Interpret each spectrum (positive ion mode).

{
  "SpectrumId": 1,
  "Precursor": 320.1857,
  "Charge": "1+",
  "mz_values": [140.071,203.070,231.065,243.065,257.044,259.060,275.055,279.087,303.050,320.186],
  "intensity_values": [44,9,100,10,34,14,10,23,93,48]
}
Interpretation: Best ion formula, uncertain: C18H26NO4+. Some main peaks are unassigned, so the spectrum may be mixed. RT 208 s.

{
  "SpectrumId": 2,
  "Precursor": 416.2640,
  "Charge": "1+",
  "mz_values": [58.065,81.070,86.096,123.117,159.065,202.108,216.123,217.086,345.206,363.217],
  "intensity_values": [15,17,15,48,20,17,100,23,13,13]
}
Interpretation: Best ion formula, uncertain: C21H38NO7+. A better scan would help confirm this. (p = 0.76). RT 208 s.

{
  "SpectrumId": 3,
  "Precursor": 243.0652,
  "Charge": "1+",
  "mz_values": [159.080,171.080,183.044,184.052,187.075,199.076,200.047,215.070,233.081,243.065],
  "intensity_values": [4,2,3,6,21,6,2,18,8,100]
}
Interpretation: Ion C14H11O4+, likely [M+H]+ of C14H10O4; structure open. (p = 0.90). RT 209 s.

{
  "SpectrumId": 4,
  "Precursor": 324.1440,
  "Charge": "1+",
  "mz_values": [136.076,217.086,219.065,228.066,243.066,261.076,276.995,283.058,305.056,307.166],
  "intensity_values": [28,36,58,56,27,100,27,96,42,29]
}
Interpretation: Best ion formula, uncertain: C16H22NO6+. (p = 0.68). RT 209 s.

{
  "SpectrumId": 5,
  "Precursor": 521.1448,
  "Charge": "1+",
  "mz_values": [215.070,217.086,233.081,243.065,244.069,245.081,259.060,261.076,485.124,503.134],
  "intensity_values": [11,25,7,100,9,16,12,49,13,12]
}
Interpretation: Best ion formula, uncertain: C28H25O10+. (p = 0.81). RT 209 s.

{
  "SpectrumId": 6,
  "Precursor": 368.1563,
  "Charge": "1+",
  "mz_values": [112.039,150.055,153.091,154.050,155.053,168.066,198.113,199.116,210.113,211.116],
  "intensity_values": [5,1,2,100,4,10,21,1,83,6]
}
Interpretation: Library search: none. Formula: undetermined. Fragments with one fitting formula: 168.066 C8H10NO3+, 154.050 C7H8NO3+. RT 210 s.

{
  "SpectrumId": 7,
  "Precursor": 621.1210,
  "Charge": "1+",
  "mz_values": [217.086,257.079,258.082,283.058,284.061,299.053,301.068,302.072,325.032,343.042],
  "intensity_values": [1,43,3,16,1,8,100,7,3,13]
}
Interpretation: Best ion formula, uncertain: C29H26NaO14+. Another ion of the same compound would help confirm this. (p = 0.68). RT 210 s.

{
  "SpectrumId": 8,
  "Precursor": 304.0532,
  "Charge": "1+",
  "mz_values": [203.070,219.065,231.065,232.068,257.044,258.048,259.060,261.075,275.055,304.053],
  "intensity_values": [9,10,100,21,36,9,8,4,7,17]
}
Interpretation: The ion is C15H11O7+. The selected precursor is its M+1 isotope peak. (p = 0.96). RT 210 s.

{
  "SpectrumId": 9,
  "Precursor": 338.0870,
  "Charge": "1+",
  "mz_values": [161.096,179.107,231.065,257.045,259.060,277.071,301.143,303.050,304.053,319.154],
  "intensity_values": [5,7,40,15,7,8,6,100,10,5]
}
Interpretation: [M+NH4]+ of C15H12O8; a weak lead is alternarian acid, COc1cc(O)c(C(=O)O)c(-c2c(C)cc(C(=O)O)oc2=O)c1 or something close to it. (p = 0.60). RT 210 s.
Structure candidates for C15H12O8 [M+NH4]+, most likely first: alternarian acid, COc1cc(O)c(C(=O)O)c(-c2c(C)cc(C(=O)O)oc2=O)c1 (40%); COc1cc(O)cc(-c2c(C)cc(C(=O)O)oc2=O)c1C(=O)O (6%); COc1cc(O)c2c(=O)oc(C(=O)O)c(C(C)=CC(=O)O)c2c1 (5%); COc1cc(O)c(C(=O)O)c(-c2c(C)cc(=O)oc2C(=O)O)c1 (3%); none of these (46%)

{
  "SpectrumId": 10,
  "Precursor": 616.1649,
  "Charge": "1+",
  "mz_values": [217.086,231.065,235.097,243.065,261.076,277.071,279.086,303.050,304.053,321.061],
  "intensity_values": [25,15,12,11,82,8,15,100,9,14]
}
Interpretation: Ion C29H30NO14+, likely [M+NH4]+ of C29H26O14; structure open. A better scan would help confirm this. (p = 0.76). RT 210 s.

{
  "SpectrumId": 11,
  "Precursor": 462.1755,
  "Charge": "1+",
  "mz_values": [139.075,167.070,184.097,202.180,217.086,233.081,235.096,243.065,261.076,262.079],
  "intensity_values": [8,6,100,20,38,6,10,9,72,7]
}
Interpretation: Ion C23H28NO9+, likely [M+H]+ of C23H27NO9; structure open. (p = 0.80). RT 211 s.

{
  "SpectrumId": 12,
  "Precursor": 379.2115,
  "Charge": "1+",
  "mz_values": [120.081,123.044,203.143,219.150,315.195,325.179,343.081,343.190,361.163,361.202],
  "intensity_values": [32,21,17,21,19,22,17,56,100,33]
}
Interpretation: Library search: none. Formula: undetermined. Precursor loses 2 H2O to 343.190, 3 H2O to 325.179, CH2O2 + H2O to 315.195. Fragments with one fitting formula: 123.044 C7H7O2+, 120.081 C8H10N+. RT 211 s.

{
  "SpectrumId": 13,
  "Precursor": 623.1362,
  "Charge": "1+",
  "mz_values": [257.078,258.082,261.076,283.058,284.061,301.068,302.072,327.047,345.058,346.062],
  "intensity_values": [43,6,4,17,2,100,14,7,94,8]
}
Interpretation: Best ion formula, uncertain: C29H28NaO14+. Another ion of the same compound would help confirm this. (p = 0.72). RT 212 s.

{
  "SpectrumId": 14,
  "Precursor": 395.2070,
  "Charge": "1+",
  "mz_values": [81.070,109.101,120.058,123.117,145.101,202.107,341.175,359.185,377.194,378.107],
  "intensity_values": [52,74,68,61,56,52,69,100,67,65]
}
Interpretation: Ion C21H31O7+, likely [M+H]+ of C21H30O7; structure open. (p = 0.83). RT 212 s.

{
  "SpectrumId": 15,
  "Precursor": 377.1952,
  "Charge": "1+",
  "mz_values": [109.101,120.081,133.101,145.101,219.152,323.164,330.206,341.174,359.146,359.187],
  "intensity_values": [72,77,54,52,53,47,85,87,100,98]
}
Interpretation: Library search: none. Formula: undetermined. Precursor loses 2 H2O to 341.174, 3 H2O to 323.164. Fragments with one fitting formula: 145.101 C11H13+, 133.101 C10H13+, 120.081 C8H10N+, 109.101 C8H13+. RT 212 s.

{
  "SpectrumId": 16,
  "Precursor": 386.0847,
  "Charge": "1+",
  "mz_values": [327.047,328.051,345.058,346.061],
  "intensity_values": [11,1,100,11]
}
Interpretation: Best ion formula, uncertain: C17H17NNaO8+. Another ion of the same compound would help confirm this. (p = 0.79). RT 213 s.

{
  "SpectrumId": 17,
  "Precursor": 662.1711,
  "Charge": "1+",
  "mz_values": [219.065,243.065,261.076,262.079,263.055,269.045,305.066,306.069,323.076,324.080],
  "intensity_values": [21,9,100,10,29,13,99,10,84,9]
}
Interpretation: Ion C30H32NO16+, likely [2M+NH4]+ of C15H14O8; structure open. Another ion of the same compound would help confirm this. (p = 0.74). RT 213 s.

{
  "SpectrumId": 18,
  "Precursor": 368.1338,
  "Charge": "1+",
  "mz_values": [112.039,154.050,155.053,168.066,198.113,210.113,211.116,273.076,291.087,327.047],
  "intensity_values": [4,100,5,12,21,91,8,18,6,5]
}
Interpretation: Best ion formula, uncertain: C17H22NO8+. A better scan would help confirm this. (p = 0.81). RT 213 s.

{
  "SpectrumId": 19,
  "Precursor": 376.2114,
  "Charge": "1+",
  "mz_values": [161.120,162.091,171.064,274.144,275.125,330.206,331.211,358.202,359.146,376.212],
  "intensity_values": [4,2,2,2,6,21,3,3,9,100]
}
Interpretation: Best ion formula, uncertain: C21H30NO5+. (p = 0.65). RT 214 s.
Structure candidates for C21H29NO5 [M+H]+, most likely first: CCC1C2C(CCCN3C(C4CCC(=O)O4)CCC23)OC12C=C(C)C(=O)O2 (19%); none of these (81%)

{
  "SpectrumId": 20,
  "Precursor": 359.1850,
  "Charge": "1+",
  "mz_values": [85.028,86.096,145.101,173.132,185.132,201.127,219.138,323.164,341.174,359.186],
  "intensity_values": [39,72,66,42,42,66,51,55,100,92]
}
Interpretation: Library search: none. Formula: undetermined. Precursor loses H2O to 341.174, 2 H2O to 323.164. Fragments with one fitting formula: 173.132 C13H17+, 145.101 C11H13+, 86.096 C5H12N+, 85.028 C4H5O2+. RT 214 s.

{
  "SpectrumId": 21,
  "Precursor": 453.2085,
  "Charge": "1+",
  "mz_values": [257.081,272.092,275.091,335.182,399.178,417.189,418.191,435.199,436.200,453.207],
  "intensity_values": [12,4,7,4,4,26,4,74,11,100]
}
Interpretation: Ion C21H34NaO9+, likely [M+Na]+ of C21H34O9; structure open. (p = 0.76). RT 215 s.

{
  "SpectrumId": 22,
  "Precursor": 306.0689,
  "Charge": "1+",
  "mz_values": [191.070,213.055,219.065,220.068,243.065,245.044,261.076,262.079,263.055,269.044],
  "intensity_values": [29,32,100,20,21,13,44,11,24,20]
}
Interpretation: Ion C15H13O7+, likely [M+H]+ of C15H12O7; structure open. The selected precursor is its M+1 isotope peak. (p = 0.81). RT 215 s.

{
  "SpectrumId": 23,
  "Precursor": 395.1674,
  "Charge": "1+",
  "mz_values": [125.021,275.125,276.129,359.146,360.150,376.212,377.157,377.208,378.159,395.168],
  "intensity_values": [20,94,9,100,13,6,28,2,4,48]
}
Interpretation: Ion C18H28NaO8+, likely [M+Na]+ of C18H28O8; structure open. (p = 0.82). RT 216 s.

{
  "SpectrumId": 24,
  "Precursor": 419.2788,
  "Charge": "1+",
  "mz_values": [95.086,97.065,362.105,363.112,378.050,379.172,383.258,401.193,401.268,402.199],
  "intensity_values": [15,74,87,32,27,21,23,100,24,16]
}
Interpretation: Ion C25H39O5+, likely [M+H]+ of C25H38O5; structure open. RT 217 s.

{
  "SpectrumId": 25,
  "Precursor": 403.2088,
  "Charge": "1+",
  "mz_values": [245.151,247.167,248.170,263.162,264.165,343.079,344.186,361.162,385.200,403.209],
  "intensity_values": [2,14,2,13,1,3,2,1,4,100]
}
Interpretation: Ion C21H32NaO6+, likely [M+Na]+ of C21H32O6; structure open. A better scan would help confirm this. (p = 0.79). RT 219 s.
Structure candidates for C21H32O6 [M+Na]+, most likely first: Tricycloalterfurene C, CC(=CC1CC2(C)OC3=C(CC2O1)C(=O)CCC3O)CCC(O)C(C)(C)O (11%); Tricycloalterfurene D, CC(=CC1CC2(C)OC3=C(CC2O1)C(=O)C(O)CC3)CCC(O)C(C)(C)O (11%); CC1CC(=O)C2=C(O1)OC1(C)CCC3(O)C(C)(C)C(O)CC(O)C3(C)C1C2 (5%); none of these (73%)

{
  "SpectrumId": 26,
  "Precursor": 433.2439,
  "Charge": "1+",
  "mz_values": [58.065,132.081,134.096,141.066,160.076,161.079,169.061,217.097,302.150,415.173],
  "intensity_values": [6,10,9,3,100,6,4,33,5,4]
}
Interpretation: Best ion formula, uncertain: C22H33N4O5+. (p = 0.67). RT 220 s.
Structure candidates for C22H32N4O5 [M+H]+, most likely first: CC(C)CC1NC(=O)C(C)N(C)C(=O)CNC(=O)C(C(O)c2ccccc2)N(C)C1=O (22%); none of these (78%)

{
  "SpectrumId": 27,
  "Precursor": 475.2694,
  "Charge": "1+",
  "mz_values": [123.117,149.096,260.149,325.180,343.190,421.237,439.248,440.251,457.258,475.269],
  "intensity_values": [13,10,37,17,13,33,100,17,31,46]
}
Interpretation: Best ion formula, uncertain: C27H39O7+. (p = 0.89). RT 220 s.

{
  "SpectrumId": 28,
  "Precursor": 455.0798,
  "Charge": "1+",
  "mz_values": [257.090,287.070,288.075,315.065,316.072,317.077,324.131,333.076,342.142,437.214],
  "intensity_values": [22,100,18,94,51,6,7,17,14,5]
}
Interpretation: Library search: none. Formula: undetermined. RT 220 s.

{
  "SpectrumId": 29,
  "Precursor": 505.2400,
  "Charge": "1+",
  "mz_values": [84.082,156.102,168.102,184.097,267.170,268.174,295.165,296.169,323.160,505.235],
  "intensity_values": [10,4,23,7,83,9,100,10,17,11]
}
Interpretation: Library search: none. Formula candidates: C23H41N2O6S2+ 0.44. RT 221 s.

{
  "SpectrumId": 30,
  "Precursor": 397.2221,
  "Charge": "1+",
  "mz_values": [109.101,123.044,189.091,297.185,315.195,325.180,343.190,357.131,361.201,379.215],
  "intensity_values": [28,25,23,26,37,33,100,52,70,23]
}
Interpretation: Ion C21H33O7+, likely [M+H]+ of C21H32O7; structure open. (p = 0.78). RT 223 s.

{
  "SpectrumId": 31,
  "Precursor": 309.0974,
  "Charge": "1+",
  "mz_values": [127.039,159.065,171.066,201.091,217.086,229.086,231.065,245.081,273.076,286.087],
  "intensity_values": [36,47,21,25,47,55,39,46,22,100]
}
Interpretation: Ion C15H17O7+, likely [M+H]+ of C15H16O7; structure open. (p = 0.88). RT 223 s.

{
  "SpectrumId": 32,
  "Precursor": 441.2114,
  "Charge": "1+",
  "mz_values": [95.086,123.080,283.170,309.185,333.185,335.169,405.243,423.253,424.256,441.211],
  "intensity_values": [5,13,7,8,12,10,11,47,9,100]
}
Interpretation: Best ion formula, uncertain: C21H30N4NaO5+. A better scan would help confirm this. RT 224 s.

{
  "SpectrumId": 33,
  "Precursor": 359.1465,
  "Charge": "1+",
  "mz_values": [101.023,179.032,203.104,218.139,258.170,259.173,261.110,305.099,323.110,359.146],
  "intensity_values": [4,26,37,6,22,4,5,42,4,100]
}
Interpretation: Ion C18H24NaO6+, likely [M+Na]+ of C18H24O6; structure open. (p = 0.84). RT 224 s.

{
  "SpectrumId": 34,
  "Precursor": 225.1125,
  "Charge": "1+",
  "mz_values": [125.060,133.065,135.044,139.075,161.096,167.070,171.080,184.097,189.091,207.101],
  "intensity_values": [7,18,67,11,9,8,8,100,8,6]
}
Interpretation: Ion C12H17O4+, likely [M+H]+ of C12H16O4; structure open. Some main peaks are unassigned, so the spectrum may be mixed. RT 225 s.

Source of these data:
Organism: Alternaria
Acquired on: Q Exactive
Preparation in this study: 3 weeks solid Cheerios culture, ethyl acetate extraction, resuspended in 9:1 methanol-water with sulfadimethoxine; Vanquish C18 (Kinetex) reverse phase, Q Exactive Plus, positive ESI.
Time: 3 weeks
Material: fungal culture extract
Extract: ethyl acetate
Method: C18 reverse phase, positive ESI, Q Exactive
Data set: Chemical and Genetic Fungal Diversity
MassIVE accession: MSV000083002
